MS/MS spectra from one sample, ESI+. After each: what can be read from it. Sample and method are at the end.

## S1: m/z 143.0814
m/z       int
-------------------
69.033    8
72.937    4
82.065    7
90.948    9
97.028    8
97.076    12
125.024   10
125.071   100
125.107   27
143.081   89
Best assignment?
Ion C6H11N2O2+, likely [M+H]+ of C6H10N2O2; structure open. Confidence 0.87. RT 146 s.
Fragment ions: m/z 143.081 precursor | m/z 125.071 C6H9N2O+ | m/z 97.076 C5H9N2+ | m/z 97.028 C5H5O2+ | m/z 82.065 C5H8N+ | m/z 69.033 C4H5O+

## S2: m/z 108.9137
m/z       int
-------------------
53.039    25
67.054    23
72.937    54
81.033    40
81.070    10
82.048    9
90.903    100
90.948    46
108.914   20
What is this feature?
Likely iron adduct ion: FeH2OCl+. Confidence 0.96. RT 137 s.

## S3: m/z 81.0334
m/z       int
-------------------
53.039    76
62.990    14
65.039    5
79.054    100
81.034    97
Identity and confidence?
The ion is C5H5O+. May be an in-source fragment. RT 141 s.

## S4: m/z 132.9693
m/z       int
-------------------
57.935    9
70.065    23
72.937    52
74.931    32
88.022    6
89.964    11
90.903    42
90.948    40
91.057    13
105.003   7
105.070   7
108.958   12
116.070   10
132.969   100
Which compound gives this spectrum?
Likely inorganic or metal-containing ion. Confidence 0.80. RT 137 s.

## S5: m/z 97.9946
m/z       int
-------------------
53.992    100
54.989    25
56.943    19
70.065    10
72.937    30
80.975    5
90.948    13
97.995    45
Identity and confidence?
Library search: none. Formula: undetermined. Neutral losses: HNCO to 54.989. RT 135 s.

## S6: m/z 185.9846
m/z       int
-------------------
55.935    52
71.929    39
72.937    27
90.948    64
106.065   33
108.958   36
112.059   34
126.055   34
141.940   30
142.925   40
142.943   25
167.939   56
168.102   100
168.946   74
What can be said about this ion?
Likely inorganic or metal-containing ion. Confidence 0.65. RT 138 s.

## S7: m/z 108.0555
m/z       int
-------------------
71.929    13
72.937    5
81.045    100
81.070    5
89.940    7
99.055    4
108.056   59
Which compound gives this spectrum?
Ion C5H6N3+, likely [M+H]+ of C5H5N3; structure open. Confidence 0.89. RT 132 s.
Candidates for C5H5N3 [M+H]+, with the chance of each: 2-(1H-pyrazol-5-yl)acetonitrile, N#CCc1ccn[nH]1 0.07 | 2-(1H-imidazol-5-yl)acetonitrile, N#CCc1cnc[nH]1 0.07 | something else 0.86
Fragment ions: m/z 108.056 precursor | m/z 81.045 C4H5N2+

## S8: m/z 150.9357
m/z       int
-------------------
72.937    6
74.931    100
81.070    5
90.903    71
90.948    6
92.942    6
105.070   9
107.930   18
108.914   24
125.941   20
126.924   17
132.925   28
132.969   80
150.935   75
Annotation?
Likely inorganic or metal-containing ion. Confidence 0.80. RT 136 s.

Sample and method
Source: Homo sapiens
Material: plasma
Method: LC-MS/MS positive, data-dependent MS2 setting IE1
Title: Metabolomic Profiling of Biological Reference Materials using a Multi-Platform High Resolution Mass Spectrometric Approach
